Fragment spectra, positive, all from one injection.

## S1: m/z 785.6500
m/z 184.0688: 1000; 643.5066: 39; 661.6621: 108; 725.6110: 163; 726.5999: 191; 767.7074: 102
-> Ion formula C45H90N2O6P+; adduct and structure open. Observed at 1286 s.

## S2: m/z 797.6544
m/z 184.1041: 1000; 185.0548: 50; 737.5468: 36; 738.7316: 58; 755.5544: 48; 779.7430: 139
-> Best ion formula, uncertain: C46H90N2O6P+. This scan alone may not settle the call. Much of the strong signal is not assigned to this ion. Observed at 1292 s.

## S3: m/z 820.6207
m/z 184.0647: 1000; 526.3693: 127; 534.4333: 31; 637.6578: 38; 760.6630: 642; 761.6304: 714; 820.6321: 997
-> Best ion formula, uncertain: C48H87NO7P+. Observed at 1293 s.

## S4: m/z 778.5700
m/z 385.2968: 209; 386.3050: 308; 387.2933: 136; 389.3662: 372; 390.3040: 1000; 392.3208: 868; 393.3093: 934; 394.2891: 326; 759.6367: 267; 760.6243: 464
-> Best ion formula, uncertain: C45H81NO7P+. This scan alone may not settle the call. Observed at 1294 s.
Peak formulas, by exact mass: m/z 386.3050 C25H40NO2+; m/z 387.2933 C28H37N+•; m/z 389.3662 C26H47NO+•

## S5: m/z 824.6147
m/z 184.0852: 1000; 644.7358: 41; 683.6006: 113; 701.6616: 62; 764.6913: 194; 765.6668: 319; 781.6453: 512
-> Best ion formula, uncertain: C47H87NO8P+. Class: Glycerophospholipids. Observed at 1296 s.
Peak formulas, by exact mass: m/z 683.6006 C45H79O4+

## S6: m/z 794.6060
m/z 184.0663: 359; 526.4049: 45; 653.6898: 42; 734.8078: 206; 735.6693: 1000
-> Best ion formula, uncertain: C46H85NO7P+. Much of the strong signal is not assigned to this ion. Observed at 1298 s.

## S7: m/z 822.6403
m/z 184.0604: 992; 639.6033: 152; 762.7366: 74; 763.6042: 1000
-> C48H89NO7P+; most likely C48H88NO7P as [M+H]+. No structure assigned. This scan alone may not settle the call. Observed at 1303 s.
Peak formulas, by exact mass: m/z 184.0604 C8H10NO4+; m/z 763.6042 C46H84O6P+ loss of C2H5NO

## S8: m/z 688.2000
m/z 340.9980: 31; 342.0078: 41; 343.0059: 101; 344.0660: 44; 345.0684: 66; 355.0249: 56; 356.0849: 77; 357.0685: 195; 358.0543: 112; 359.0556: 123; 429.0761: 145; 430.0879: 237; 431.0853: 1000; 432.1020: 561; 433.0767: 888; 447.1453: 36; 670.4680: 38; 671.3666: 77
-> Tentative formulas, best first: C29H39NO16P+ (91% of fragment height). Observed at 1305 s.

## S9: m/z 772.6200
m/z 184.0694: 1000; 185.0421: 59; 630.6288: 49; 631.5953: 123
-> Best ion formula, uncertain: C44H87NO7P+. Observed at 1308 s.

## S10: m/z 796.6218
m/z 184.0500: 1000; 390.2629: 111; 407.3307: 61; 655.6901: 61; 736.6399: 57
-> A weak lead: PC 38:2, C46H88NO8P, [M+H-H2O]+. This scan alone may not settle the call. Observed at 1310 s.
Peak formulas, by exact mass: m/z 390.2629 C23H36NO4+

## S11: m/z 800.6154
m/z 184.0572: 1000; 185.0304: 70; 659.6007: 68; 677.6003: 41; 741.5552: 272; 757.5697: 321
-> Best ion formula, uncertain: C45H87NO8P+. This scan alone may not settle the call. Observed at 1311 s.

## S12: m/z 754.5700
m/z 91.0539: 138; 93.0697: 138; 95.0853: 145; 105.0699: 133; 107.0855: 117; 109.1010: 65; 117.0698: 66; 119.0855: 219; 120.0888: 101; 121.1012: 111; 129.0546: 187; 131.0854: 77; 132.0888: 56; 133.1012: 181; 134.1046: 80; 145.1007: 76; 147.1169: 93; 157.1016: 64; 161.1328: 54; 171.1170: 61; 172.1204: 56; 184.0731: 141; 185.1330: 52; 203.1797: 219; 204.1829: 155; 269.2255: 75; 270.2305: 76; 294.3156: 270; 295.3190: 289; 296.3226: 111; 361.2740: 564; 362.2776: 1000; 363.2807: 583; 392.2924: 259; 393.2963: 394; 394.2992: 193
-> By mass alone: 171.1170 C13H15+, 161.1328 C12H17+, 157.1016 C12H13+, 147.1169 C11H15+, 145.1007 C11H13+, 133.1012 C10H13+, 131.0854 C10H11+, 129.0546 C6H9O3+, 121.1012 C9H13+, 119.0855 C9H11+, 117.0698 C9H9+, 109.1010 C8H13+, 107.0855 C8H11+, 105.0699 C8H9+, 95.0853 C7H11+, 93.0697 C7H9+, 91.0539 C7H7+. Observed at 1313 s.

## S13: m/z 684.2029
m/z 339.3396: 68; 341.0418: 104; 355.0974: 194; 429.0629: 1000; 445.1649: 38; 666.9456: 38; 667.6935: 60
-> Reads as siloxane background ion. This scan alone may not settle the call. Observed at 1313 s.

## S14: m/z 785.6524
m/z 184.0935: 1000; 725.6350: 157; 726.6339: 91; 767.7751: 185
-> Best ion formula, uncertain: C45H90N2O6P+. Observed at 1317 s.

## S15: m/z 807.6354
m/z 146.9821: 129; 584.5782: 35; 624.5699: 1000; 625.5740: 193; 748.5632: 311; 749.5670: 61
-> A weak lead: SM 40:2;O2, C45H89N2O6P, [M+Na]+. Observed at 1320 s.
Peak formulas, by exact mass: m/z 146.9821 C2H5NaO4P+; m/z 748.5632 C42H80NNaO6P+ loss of C3H9N

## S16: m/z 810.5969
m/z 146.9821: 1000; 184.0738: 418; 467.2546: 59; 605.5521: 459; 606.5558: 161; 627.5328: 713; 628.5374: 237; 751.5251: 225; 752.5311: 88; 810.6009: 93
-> Ion formula C44H86NNaO8P+; adduct and structure open. This scan alone may not settle the call. Observed at 1320 s.
Peak formulas, by exact mass: m/z 146.9821 C2H5NaO4P+; m/z 467.2546 C23H41NaO6P+; m/z 605.5521 C39H73O4+; m/z 751.5251 C41H77NaO8P+ loss of C3H9N; m/z 810.6009 C44H86NNaO8P+ (precursor)

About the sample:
Sample origin: Homo sapiens
Acquired on: LTQ Velos ETD
Clinical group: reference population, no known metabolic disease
Material: blood plasma
Method: LC-MS/MS lipidomics positive mode
Study: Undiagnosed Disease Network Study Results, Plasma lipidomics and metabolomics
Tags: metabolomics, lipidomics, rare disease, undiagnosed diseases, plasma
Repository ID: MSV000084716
